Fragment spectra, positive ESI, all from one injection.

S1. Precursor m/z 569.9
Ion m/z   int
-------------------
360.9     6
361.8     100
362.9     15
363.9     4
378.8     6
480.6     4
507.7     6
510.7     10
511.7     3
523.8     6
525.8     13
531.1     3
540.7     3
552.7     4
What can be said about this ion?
Reads as inorganic or metal-containing ion. Confidence 0.65. RT 18.6 min.

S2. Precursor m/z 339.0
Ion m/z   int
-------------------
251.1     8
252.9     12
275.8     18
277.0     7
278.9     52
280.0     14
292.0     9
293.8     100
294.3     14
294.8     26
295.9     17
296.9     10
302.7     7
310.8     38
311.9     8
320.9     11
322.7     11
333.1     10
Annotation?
Reads as inorganic or metal-containing ion. Confidence 0.65. RT 18.8 min.

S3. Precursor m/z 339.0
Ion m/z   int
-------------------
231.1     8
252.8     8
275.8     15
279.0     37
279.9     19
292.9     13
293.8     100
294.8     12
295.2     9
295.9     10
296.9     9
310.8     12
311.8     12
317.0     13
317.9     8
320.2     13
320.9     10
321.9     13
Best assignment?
Reads as inorganic or metal-containing ion. Confidence 0.65. RT 18.9 min.

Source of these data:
Organism or sample type: Fungi
Acquired on: amaZon X
Preparation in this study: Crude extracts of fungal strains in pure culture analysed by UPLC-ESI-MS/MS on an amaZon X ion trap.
Method: UPLC-ESI-MS/MS, amaZon X
Setting: root endosphere isolate
Material: crude extract of pure fungal culture
Data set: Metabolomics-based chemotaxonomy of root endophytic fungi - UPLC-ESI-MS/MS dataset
